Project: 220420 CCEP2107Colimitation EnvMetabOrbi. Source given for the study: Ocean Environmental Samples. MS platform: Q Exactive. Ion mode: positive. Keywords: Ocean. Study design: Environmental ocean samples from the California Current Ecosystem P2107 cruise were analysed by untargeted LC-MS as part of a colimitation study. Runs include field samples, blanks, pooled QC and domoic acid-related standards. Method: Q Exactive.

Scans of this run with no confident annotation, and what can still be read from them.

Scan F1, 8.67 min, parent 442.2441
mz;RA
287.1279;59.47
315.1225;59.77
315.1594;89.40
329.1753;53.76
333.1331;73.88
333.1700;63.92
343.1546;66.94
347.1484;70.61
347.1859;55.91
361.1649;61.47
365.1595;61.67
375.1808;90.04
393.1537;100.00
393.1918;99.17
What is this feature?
Ion C22H36NO8+, likely [M+NH4]+ of C22H32O8; structure open.

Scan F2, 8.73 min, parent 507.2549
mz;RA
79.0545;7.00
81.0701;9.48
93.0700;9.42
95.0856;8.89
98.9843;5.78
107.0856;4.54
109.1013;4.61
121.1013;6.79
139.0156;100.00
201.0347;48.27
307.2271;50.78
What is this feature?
Low-mass fragments fit 121.1013 C9H13+, 95.0856 C7H11+, 93.0700 C7H9+, 81.0701 C6H9+, 79.0545 C6H7+.

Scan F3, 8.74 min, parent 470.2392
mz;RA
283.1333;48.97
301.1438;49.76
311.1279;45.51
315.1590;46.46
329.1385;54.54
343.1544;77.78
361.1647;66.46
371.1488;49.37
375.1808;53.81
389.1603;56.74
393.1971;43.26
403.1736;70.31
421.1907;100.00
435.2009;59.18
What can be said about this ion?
Ion C23H36NO9+, likely [M+NH4]+ of C23H32O9; structure open. Estimated probability 0.94.
Assigned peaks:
- 343.1544 = C20H23O5+
- 361.1647 = C20H25O6+
- 371.1488 = C21H23O6+ loss of C2H13NO3
- 375.1808 = C21H27O6+ loss of C2H9NO3
- 389.1603 = C21H25O7+ loss of C2H11NO2
- 435.2009 = C23H31O8+ loss of H2O + NH3

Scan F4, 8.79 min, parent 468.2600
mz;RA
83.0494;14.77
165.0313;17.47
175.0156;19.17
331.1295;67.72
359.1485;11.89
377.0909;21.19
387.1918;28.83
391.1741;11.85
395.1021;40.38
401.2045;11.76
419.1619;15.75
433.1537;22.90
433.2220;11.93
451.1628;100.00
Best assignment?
Ion C24H38NO8+, likely [M+NH4]+ of C24H34O8; structure open. Some main peaks are unassigned, so the spectrum may be mixed.

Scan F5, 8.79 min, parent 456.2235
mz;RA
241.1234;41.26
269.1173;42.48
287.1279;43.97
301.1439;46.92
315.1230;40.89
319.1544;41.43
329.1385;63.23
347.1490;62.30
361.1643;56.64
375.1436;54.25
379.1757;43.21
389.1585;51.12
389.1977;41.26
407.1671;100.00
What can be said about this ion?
Ion C22H34NO9+, likely [M+NH4]+ of C22H30O9; structure open. Estimated probability 0.97.
Assigned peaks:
- 241.1234 = C16H17O2+
- 319.1544 = C18H23O5+
- 329.1385 = C19H21O5+
- 347.1490 = C19H23O6+
- 361.1643 = C20H25O6+ loss of C2H9NO3
- 375.1436 = C20H23O7+ loss of C2H11NO2
- 379.1757 = C20H27O7+ loss of C2H7NO2

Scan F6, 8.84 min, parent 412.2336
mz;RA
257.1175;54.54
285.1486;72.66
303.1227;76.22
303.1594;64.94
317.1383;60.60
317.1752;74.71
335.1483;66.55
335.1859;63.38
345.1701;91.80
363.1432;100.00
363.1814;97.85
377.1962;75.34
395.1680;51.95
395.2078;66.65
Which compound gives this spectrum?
Ion C21H34NO7+, likely [M+NH4]+ of C21H30O7; structure open. Estimated probability 0.95.
Assigned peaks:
- 285.1486 = C18H21O3+
- 303.1594 = C18H23O4+
- 317.1383 = C18H21O5+ loss of C3H13NO2
- 317.1752 = C19H25O4+ loss of C2H9NO3
- 335.1483 = C18H23O6+ loss of C3H11NO
- 335.1859 = C19H27O5+ loss of C2H7NO2
- 345.1701 = C20H25O5+ loss of CH9NO2
- 363.1814 = C20H27O6+ loss of CH7NO
- 377.1962 = C21H29O6+ loss of H2O + NH3
- 395.2078 = C21H31O7+ loss of NH3

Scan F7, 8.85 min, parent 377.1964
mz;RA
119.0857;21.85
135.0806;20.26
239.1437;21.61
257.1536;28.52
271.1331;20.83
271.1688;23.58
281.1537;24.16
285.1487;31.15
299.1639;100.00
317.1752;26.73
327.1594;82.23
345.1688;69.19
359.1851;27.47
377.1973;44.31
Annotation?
Ion C21H29O6+, likely [M+H]+ of C21H28O6; structure open. Estimated probability 0.87.
Assigned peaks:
- 119.0857 = C9H11+
- 135.0806 = C9H11O+
- 239.1437 = C17H19O+
- 257.1536 = C17H21O2+
- 271.1331 = C17H19O3+
- 271.1688 = C18H23O2+
- 281.1537 = C19H21O2+ loss of C2H8O4
- 285.1487 = C18H21O3+ loss of C3H8O3
- 299.1639 = C19H23O3+ loss of C2H6O3
- 317.1752 = C19H25O4+ loss of C2H4O2
- 327.1594 = C20H23O4+ loss of CH6O2
- 359.1851 = C21H27O5+ loss of H2O
- 377.1973 = C21H29O6+ (precursor)

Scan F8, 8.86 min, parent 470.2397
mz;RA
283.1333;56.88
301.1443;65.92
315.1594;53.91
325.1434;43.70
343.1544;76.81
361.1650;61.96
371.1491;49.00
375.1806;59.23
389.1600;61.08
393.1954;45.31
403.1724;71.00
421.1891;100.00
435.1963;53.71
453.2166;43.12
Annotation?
Ion C23H36NO9+, likely [M+NH4]+ of C23H32O9; structure open. Estimated probability 0.94.
Assigned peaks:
- 325.1434 = C20H21O4+
- 343.1544 = C20H23O5+
- 361.1650 = C20H25O6+
- 371.1491 = C21H23O6+ loss of C2H13NO3
- 375.1806 = C21H27O6+ loss of C2H9NO3
- 389.1600 = C21H25O7+ loss of C2H11NO2

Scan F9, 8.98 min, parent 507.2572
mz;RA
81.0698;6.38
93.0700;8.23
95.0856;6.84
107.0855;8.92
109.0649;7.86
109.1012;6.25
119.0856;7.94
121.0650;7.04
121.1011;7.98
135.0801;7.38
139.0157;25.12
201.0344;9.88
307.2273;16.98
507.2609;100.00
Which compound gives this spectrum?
Low-mass fragments fit 135.0801 C9H11O+, 121.1011 C9H13+, 121.0650 C8H9O+, 119.0856 C9H11+, 109.1012 C8H13+, 109.0649 C7H9O+, 107.0855 C8H11+, 95.0856 C7H11+, 93.0700 C7H9+, 81.0698 C6H9+.

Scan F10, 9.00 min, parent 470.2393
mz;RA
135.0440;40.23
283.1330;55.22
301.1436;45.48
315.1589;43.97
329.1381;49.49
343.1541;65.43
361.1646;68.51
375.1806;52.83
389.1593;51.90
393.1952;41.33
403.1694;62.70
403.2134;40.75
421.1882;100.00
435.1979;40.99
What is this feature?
Ion C23H36NO9+, likely [M+NH4]+ of C23H32O9; structure open. Estimated probability 0.95.
Assigned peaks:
- 135.0440 = C8H7O2+
- 343.1541 = C20H23O5+
- 361.1646 = C20H25O6+
- 375.1806 = C21H27O6+ loss of C2H9NO3
- 389.1593 = C21H25O7+ loss of C2H11NO2

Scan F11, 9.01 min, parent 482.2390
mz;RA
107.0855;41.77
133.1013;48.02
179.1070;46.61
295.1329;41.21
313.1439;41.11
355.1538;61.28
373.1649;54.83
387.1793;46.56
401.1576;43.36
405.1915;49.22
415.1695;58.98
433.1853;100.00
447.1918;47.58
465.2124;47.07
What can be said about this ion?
Ion C24H36NO9+, likely [M+NH4]+ of C24H32O9; structure open. Estimated probability 0.87.
Assigned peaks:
- 107.0855 = C8H11+
- 133.1013 = C10H13+
- 179.1070 = C11H15O2+
- 355.1538 = C21H23O5+
- 373.1649 = C21H25O6+
- 405.1915 = C22H29O7+ loss of C2H7NO2
- 433.1853 = C23H29O8+ loss of CH7NO
- 465.2124 = C24H33O9+ loss of NH3

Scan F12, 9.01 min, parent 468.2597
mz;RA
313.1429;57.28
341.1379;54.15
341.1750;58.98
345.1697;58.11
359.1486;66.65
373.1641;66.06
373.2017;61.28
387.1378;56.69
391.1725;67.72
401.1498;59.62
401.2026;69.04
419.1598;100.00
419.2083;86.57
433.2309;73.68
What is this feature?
Ion C24H38NO8+, likely [M+NH4]+ of C24H34O8; structure open.

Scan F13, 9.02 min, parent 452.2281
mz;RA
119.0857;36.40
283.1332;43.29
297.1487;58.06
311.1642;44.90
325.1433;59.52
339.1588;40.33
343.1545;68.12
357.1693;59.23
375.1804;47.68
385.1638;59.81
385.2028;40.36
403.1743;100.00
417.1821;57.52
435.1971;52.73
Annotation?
Ion C23H34NO8+, likely [M+NH4]+ of C23H30O8; structure open. Likely class: Prenol lipids. Estimated probability 0.98.
Assigned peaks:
- 119.0857 = C9H11+
- 311.1642 = C20H23O3+
- 325.1433 = C20H21O4+
- 339.1588 = C21H23O4+
- 343.1545 = C20H23O5+
- 357.1693 = C21H25O5+ loss of C2H9NO3
- 375.1804 = C21H27O6+ loss of C2H7NO2
- 385.1638 = C22H25O6+ loss of CH9NO2

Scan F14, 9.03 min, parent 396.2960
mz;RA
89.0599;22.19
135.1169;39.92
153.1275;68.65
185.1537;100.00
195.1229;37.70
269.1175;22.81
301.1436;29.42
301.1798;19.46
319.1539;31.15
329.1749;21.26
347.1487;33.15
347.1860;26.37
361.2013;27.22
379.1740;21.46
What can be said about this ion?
Low-mass fragments fit 153.1275 C10H17O+, 135.1169 C10H15+, 89.0599 C4H9O2+. Often a marker: 89.0599 (polyethylene glycol unit); isomers are possible.

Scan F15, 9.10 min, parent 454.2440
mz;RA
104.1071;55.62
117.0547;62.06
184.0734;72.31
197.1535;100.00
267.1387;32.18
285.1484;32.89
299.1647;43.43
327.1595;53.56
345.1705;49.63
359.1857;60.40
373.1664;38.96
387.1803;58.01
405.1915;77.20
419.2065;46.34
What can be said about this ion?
Precursor loses H2O + NH3 to 419.2065. Low-mass fragments fit 117.0547 C5H9O3+, 104.1071 C5H14NO+. Often a marker: 104.1071 (choline); isomers are possible.

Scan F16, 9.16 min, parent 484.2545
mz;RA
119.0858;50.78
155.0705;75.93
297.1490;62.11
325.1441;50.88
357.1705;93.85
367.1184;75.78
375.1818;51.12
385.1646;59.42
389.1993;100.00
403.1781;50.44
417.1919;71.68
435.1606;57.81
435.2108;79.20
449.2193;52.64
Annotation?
Composition C24H38NO9+; not identified further.

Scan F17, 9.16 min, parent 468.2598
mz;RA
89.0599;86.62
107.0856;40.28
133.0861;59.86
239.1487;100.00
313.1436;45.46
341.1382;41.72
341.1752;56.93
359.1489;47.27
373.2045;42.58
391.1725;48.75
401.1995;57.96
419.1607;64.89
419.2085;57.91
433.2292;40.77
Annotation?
Best ion formula, uncertain: C24H38NO8+. Estimated probability 0.57.
Assigned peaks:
- 89.0599 = C4H9O2+
- 107.0856 = C8H11+
- 133.0861 = C6H13O3+
- 239.1487 = C10H23O6+
- 341.1752 = C21H25O4+

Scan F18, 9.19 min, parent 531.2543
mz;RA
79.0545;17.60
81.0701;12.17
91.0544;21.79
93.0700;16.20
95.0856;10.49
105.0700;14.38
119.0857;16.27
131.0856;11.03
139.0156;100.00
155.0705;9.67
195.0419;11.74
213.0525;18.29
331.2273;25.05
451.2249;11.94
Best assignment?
Low-mass fragments fit 155.0705 C8H11O3+, 131.0856 C10H11+, 119.0857 C9H11+, 105.0700 C8H9+, 95.0856 C7H11+, 93.0700 C7H9+, 91.0544 C7H7+, 81.0701 C6H9+, 79.0545 C6H7+. Often a marker: 91.0544 (benzyl or tropylium); isomers are possible. Candidate ion formulas, none certain: C26H44O7PS+ (score 0.10, explains 100%).

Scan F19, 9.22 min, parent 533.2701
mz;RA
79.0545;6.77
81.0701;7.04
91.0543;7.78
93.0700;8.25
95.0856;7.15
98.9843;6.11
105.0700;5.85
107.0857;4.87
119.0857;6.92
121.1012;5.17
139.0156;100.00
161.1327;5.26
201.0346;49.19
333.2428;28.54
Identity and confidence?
Low-mass fragments fit 161.1327 C12H17+, 121.1012 C9H13+, 119.0857 C9H11+, 105.0700 C8H9+, 95.0856 C7H11+, 93.0700 C7H9+, 91.0543 C7H7+, 81.0701 C6H9+, 79.0545 C6H7+. Candidate ion formulas, none certain: C26H46O7PS+ (score 0.10, explains 100%).

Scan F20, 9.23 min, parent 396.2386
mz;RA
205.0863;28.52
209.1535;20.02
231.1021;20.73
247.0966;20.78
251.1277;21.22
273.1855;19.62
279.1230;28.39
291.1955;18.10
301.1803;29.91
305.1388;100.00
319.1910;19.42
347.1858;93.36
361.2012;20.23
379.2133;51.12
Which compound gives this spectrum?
Ion C21H34NO6+, likely [M+NH4]+ of C21H30O6; structure open. Estimated probability 0.99.
Assigned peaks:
- 205.0863 = C12H13O3+
- 209.1535 = C13H21O2+
- 251.1277 = C14H19O4+
- 273.1855 = C18H25O2+
- 279.1230 = C15H19O5+
- 291.1955 = C18H27O3+
- 301.1803 = C19H25O3+ loss of C2H9NO3
- 319.1910 = C19H27O4+ loss of C2H7NO2
- 347.1858 = C20H27O5+ loss of CH7NO
- 361.2012 = C21H29O5+ loss of H2O + NH3

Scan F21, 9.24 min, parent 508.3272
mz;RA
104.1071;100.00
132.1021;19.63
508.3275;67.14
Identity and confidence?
[M+H]+ of C28H45NO7; probably CCC=CCC=CCC=CCC=CCC=CCC(=O)OCC(O)COC(OCC[N+](C)(C)C)C(=O)[O-] or a near isomer. Estimated probability 0.71.
Ranked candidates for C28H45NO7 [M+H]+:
- CCC=CCC=CCC=CCC=CCC=CCC(=O)OCC(O)COC(OCC[N+](C)(C)C)C(=O)[O-]: 71%
- other: 29%
Assigned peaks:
- 104.1071 = C5H14NO+
- 132.1021 = C6H14NO2+
- 508.3275 = C28H46NO7+ (precursor)

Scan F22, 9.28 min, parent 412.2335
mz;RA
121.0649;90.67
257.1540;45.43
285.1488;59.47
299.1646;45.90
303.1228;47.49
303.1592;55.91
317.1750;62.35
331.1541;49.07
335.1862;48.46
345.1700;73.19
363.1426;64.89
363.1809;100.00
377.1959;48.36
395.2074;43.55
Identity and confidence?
Ion C21H34NO7+, likely [M+NH4]+ of C21H30O7; structure open. Estimated probability 0.89.
Assigned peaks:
- 121.0649 = C8H9O+
- 285.1488 = C18H21O3+
- 299.1646 = C19H23O3+
- 303.1592 = C18H23O4+
- 317.1750 = C19H25O4+ loss of C2H9NO3
- 331.1541 = C19H23O5+ loss of C2H11NO2
- 335.1862 = C19H27O5+ loss of C2H7NO2
- 345.1700 = C20H25O5+ loss of CH9NO2
- 363.1809 = C20H27O6+ loss of CH7NO
- 377.1959 = C21H29O6+ loss of H2O + NH3
- 395.2074 = C21H31O7+ loss of NH3

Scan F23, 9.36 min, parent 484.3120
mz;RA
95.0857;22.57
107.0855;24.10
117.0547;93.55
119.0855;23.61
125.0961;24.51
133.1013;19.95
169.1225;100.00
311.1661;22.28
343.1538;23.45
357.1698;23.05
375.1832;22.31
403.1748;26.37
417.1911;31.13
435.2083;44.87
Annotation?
Ion C22H46NO10+, likely [M+NH4]+ of C22H42O10; structure open. A better scan would help confirm this. Estimated probability 0.82.
Assigned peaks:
- 95.0857 = C7H11+
- 107.0855 = C8H11+
- 117.0547 = C5H9O3+
- 119.0855 = C9H11+
- 125.0961 = C8H13O+
- 133.1013 = C10H13+
- 169.1225 = C10H17O2+

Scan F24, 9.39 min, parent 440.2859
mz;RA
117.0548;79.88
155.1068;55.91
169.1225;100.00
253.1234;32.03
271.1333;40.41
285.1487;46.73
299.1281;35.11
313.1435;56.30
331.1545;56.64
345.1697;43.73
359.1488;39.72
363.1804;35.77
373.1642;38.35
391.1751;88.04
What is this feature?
Composition C20H42NO9+; not identified further. A better scan would help confirm this. Some main peaks are unassigned, so the spectrum may be mixed.

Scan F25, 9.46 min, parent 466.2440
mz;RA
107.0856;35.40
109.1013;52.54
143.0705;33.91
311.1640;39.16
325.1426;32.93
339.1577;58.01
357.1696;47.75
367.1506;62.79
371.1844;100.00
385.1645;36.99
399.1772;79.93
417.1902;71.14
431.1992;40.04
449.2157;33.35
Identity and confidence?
Ion C24H36NO8+, likely [M+NH4]+ of C24H32O8; structure open. Estimated probability 0.97.
Assigned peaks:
- 107.0856 = C8H11+
- 109.1013 = C8H13+
- 143.0705 = C7H11O3+
- 357.1696 = C21H25O5+
- 385.1645 = C22H25O6+ loss of C2H11NO2
- 417.1902 = C23H29O7+ loss of CH7NO

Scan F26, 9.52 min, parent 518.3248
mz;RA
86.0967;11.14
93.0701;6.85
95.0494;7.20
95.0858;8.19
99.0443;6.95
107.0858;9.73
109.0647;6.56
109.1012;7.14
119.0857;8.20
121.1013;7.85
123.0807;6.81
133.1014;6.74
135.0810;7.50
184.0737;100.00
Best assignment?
Ion C26H49NO7P+, likely [M+H]+ of C26H48NO7P; structure open. Likely class: Glycerophospholipids. A better scan would help confirm this. Estimated probability 0.86.
Assigned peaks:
- 86.0967 = C5H12N+
- 93.0701 = C7H9+
- 95.0494 = C6H7O+
- 95.0858 = C7H11+
- 99.0443 = C5H7O2+
- 107.0858 = C8H11+
- 109.0647 = C7H9O+
- 109.1012 = C8H13+
- 119.0857 = C9H11+
- 121.1013 = C9H13+
- 123.0807 = C8H11O+
- 133.1014 = C10H13+
- 135.0810 = C9H11O+
- 184.0737 = C5H15NO4P+

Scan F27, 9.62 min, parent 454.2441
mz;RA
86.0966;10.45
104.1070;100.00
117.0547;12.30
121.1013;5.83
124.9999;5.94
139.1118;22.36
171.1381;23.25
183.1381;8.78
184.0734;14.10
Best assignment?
Composition C23H36NO8+; not identified further. A better scan would help confirm this. Estimated probability 0.96.
Assigned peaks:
- 117.0547 = C5H9O3+
- 121.1013 = C9H13+
- 139.1118 = C9H15O+
- 171.1381 = C10H19O2+
- 183.1381 = C11H19O2+
- 184.0734 = C9H12O4+•

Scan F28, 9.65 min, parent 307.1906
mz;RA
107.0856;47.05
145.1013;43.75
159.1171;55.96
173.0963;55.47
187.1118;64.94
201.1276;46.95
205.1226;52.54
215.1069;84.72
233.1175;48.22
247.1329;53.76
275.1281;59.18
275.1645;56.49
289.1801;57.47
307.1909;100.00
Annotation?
Composition C18H27O4+; not identified further. Estimated probability 1.00.
Assigned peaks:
- 107.0856 = C8H11+
- 145.1013 = C11H13+
- 159.1171 = C12H15+
- 173.0963 = C12H13O+
- 187.1118 = C13H15O+
- 201.1276 = C14H17O+
- 205.1226 = C13H17O2+
- 233.1175 = C14H17O3+ loss of C4H10O
- 247.1329 = C15H19O3+ loss of C3H8O
- 275.1645 = C17H23O3+ loss of CH4O
- 289.1801 = C18H25O3+ loss of H2O
- 307.1909 = C18H27O4+ (precursor)

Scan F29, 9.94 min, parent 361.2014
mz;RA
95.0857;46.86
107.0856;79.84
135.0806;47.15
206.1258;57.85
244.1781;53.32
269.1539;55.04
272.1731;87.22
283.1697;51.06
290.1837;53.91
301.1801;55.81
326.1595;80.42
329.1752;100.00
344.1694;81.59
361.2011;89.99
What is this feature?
Best ion formula, uncertain: C21H29O5+. Estimated probability 0.84.
Assigned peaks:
- 95.0857 = C7H11+
- 107.0856 = C8H11+
- 135.0806 = C9H11O+
- 269.1539 = C18H21O2+ loss of C3H8O3
- 283.1697 = C19H23O2+ loss of C2H6O3
- 301.1801 = C19H25O3+ loss of C2H4O2
- 329.1752 = C20H25O4+ loss of CH4O
- 361.2011 = C21H29O5+ (precursor)
